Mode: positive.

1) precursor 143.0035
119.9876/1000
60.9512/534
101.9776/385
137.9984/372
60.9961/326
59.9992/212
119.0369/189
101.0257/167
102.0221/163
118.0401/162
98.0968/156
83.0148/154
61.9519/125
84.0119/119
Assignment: No confident match or formula. The spectrum may be mixed. Retention 5.2 min. Energy setting: 40.

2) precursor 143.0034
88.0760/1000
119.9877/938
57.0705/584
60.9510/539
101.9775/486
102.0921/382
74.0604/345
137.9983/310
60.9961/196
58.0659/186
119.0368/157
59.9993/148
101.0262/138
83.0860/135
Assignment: Unassigned. The spectrum may be mixed. Retention 6.0 min. Energy setting: 40.

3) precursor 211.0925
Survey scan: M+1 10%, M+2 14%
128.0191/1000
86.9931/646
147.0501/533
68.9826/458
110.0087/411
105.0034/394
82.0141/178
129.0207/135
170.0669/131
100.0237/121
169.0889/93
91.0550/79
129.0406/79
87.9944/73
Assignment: Small ions: 91.0550 C7H7+. Retention 5.9 min. Energy setting: 40.

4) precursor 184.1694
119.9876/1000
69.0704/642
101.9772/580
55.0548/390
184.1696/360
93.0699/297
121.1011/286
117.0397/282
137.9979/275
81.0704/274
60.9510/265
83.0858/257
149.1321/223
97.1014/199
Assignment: Ion formula probably C11H22NO+. (p = 0.84) The spectrum may be mixed. Retention 7.5 min. Energy setting: 40.
Fragment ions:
  m/z 55.0548 C4H7+ (C7H15NO lost)
  m/z 69.0704 C5H9+ (C6H13NO lost)
  m/z 81.0704 C6H9+ (C5H13NO lost)
  m/z 83.0858 C6H11+ (C5H11NO lost)
  m/z 93.0699 C7H9+ (C4H13NO lost)
  m/z 97.1014 C7H13+ (C4H9NO lost)
  m/z 121.1011 C9H13+ (C2H9NO lost)
  m/z 149.1321 C11H17+ (H2O + NH3 lost)
  m/z 184.1696 C11H22NO+ precursor

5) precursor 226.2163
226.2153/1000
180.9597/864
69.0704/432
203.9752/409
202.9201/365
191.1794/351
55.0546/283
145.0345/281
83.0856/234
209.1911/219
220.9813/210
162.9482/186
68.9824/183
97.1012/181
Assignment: Ion C14H28NO+, likely [M+H]+ of C14H27NO; structure open. Retention 7.5 min. Energy setting: 40.

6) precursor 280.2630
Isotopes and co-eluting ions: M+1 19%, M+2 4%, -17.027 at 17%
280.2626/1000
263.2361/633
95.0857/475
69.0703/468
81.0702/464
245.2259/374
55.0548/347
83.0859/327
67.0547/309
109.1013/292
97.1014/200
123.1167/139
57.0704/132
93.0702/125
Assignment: Ion formula C18H34NO+; adduct and structure open. Likely class: Fatty Acyls. (p = 1.00). Retention 7.5 min. Energy setting: 40.
Fragment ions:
  m/z 55.0548 C4H7+
  m/z 57.0704 C4H9+
  m/z 67.0547 C5H7+
  m/z 69.0703 C5H9+
  m/z 81.0702 C6H9+ (C12H25NO lost)
  m/z 83.0859 C6H11+ (C12H23NO lost)
  m/z 93.0702 C7H9+ (C11H25NO lost)
  m/z 95.0857 C7H11+ (C11H23NO lost)
  m/z 97.1014 C7H13+ (C11H21NO lost)
  m/z 109.1013 C8H13+ (C10H21NO lost)
  m/z 123.1167 C9H15+ (C9H19NO lost)
  m/z 245.2259 C18H29+ (H2O + NH3 lost)
  m/z 280.2626 C18H34NO+ precursor

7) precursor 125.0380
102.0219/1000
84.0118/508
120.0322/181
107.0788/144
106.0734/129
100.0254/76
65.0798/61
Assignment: Reads as calcium adduct ion (CaC4H9N2+). (p = 0.61). Retention 5.9 min. Energy setting: 40.

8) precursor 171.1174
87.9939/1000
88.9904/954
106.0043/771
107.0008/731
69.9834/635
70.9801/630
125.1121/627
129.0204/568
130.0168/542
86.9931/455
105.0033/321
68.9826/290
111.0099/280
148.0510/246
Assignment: Neutral losses: CH2O2 to 125.1121. The spectrum may be mixed. Retention 5.2 min. Energy setting: 40.

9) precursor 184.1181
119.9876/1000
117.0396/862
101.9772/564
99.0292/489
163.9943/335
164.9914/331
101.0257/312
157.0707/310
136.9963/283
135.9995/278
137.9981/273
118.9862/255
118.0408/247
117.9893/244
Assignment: No confident match or formula. The spectrum may be mixed. Retention 7.6 min. Energy setting: 40.

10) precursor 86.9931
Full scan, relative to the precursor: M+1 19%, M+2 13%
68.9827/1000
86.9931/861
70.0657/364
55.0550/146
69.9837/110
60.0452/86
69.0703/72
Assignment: Neutral losses: H2O to 68.9827. Retention 7.8 min. Energy setting: 40.

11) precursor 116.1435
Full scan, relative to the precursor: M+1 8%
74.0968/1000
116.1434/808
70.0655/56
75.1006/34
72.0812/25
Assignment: Ion C7H18N+, likely [M+H]+ of C7H17N; structure open. (p = 0.89). Retention 6.7 min. Energy setting: 40.
Structure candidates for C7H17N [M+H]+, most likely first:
  Butylisopropylamine, CCCCNC(C)C 0.17
  methanidyl(dipropyl)azanium, [CH2-][NH+](CCC)CCC 0.03
  something else 0.80
Fragment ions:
  m/z 74.0968 C4H12N+ (C3H6 lost)
  m/z 116.1434 C7H18N+ precursor

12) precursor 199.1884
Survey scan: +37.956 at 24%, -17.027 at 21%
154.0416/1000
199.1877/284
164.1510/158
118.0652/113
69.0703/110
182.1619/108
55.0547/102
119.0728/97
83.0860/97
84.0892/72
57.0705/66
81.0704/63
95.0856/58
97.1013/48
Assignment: Ion formula C12H24NO+; adduct and structure open. The selected precursor is its M+1 isotope peak. Retention 6.5 min. Energy setting: 40.

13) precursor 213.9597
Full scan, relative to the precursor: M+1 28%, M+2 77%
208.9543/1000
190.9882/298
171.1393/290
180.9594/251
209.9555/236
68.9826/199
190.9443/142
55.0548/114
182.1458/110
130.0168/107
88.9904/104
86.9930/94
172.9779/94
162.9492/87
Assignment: Not annotated. Retention 7.6 min. Energy setting: 40.

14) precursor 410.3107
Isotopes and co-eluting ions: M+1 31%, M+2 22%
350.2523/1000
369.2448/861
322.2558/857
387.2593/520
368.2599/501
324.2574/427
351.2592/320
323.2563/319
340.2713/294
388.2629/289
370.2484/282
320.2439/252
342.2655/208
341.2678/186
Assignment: Unassigned. Retention 7.5 min. Energy setting: 40.

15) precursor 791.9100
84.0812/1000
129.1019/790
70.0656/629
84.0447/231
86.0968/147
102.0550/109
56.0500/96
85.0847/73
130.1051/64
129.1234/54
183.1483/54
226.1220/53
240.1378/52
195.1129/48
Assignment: Small ions: 102.0550 C4H8NO2+, 86.0968 C5H12N+, 84.0812 C5H10N+, 84.0447 C4H6NO+, 70.0656 C4H8N+, 56.0500 C3H6N+. The spectrum may be mixed. Retention 4.4 min. Energy setting: 40.

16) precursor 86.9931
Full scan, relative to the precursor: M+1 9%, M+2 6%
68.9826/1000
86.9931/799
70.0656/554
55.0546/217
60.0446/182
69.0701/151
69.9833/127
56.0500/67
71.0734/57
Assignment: Neutral losses: H2O to 68.9826. Retention 4.4 min. Energy setting: 40.

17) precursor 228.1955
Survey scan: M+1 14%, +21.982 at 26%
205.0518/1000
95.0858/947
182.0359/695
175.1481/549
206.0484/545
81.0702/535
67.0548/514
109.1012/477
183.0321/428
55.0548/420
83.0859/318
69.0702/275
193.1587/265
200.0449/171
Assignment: Ion formula C13H26NO2+; adduct and structure open. (p = 0.97). Retention 6.0 min. Energy setting: 40.
Fragment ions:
  m/z 55.0548 C4H7+ (C9H19NO2 lost)
  m/z 67.0548 C5H7+ (C8H19NO2 lost)
  m/z 69.0702 C5H9+ (C8H17NO2 lost)
  m/z 81.0702 C6H9+ (C7H17NO2 lost)
  m/z 83.0859 C6H11+ (C7H15NO2 lost)
  m/z 95.0858 C7H11+ (C6H15NO2 lost)
  m/z 109.1012 C8H13+ (C5H13NO2 lost)
  m/z 175.1481 C13H19+ (2 H2O + NH3 lost)
  m/z 193.1587 C13H21O+ (H2O + NH3 lost)

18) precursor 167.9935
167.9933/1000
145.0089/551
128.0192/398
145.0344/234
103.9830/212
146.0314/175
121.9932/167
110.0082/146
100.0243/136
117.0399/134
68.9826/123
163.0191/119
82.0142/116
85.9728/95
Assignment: Ion formula probably C7H6NS2+. The call may need more than this one scan. Much of the strong signal is not assigned to this ion. The spectrum may be mixed. Retention 5.8 min. Energy setting: 40.

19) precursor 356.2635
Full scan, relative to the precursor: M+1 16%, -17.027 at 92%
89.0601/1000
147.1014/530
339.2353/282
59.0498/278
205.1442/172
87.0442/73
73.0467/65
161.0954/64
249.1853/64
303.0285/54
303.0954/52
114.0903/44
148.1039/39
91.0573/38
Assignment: Small ions: 147.1014 C7H15O3+, 89.0601 C4H9O2+, 87.0442 C4H7O2+, 59.0498 C3H7O+. Retention 4.8 min. Energy setting: 40.

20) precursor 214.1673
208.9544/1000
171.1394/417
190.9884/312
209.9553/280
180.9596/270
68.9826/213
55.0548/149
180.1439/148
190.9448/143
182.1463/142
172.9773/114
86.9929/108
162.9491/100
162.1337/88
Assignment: Unknown. Retention 7.7 min. Energy setting: 40.

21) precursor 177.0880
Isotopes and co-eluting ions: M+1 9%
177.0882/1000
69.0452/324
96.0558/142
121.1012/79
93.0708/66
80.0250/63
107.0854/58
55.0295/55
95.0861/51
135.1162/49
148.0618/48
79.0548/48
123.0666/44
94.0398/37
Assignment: Ion C7H9N6+, likely [M+H]+ of C7H8N6; structure open. (p = 0.79). Retention 7.5 min. Energy setting: 40.
Fragment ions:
  m/z 55.0295 C2H3N2+ (C5H6N4 lost)
  m/z 69.0452 C3H5N2+ (C4H4N4 lost)
  m/z 80.0250 C3H2N3+ (C4H7N3 lost)
  m/z 94.0398 C4H4N3+ (C3H5N3 lost)
  m/z 96.0558 C4H6N3+ (C3H3N3 lost)
  m/z 123.0666 C5H7N4+ (C2H2N2 lost)
  m/z 148.0618 C6H6N5+ (CH3N lost)
  m/z 177.0882 C7H9N6+ precursor

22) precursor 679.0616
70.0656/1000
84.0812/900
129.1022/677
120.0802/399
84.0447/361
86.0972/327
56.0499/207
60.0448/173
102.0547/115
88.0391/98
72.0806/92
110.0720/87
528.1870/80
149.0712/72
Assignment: Small ions: 129.1022 C6H13N2O+, 102.0547 C4H8NO2+, 88.0391 C3H6NO2+, 84.0812 C5H10N+, 84.0447 C4H6NO+, 72.0806 C4H10N+, 70.0656 C4H8N+, 60.0448 C2H6NO+, 56.0499 C3H6N+. The spectrum may be mixed. Retention 4.5 min. Energy setting: 40.

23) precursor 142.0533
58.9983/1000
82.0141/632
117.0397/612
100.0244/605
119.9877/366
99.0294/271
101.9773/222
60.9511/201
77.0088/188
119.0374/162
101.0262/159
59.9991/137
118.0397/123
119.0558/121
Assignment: No confident match or formula. The spectrum may be mixed. Retention 7.6 min. Energy setting: 40.

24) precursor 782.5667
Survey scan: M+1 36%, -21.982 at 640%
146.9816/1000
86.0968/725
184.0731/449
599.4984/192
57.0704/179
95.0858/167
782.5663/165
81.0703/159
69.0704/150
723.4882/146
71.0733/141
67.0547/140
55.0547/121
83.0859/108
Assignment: Ion C42H82NNaO8P+, likely [M+Na]+ of C42H82NO8P; structure open. (p = 0.72). Retention 6.5 min. Energy setting: 40.
Fragment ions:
  m/z 55.0547 C4H7+
  m/z 57.0704 C4H9+
  m/z 67.0547 C5H7+
  m/z 69.0704 C5H9+
  m/z 81.0703 C6H9+
  m/z 83.0859 C6H11+
  m/z 86.0968 C5H12N+
  m/z 95.0858 C7H11+
  m/z 146.9816 C2H5NaO4P+
  m/z 782.5663 C42H82NNaO8P+ precursor

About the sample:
Organism: Homo sapiens
Acquired on: Thermo Q Exactive HF-X Orbitrap
Genotype: ESRP1 knockdown (shRNA)
Method: positive ion mode
Strain: SNU-668 Erastin-resistant
Material: gastric cancer cells
Run details: treatment: Knockout; sample source: siESRP1_3
Data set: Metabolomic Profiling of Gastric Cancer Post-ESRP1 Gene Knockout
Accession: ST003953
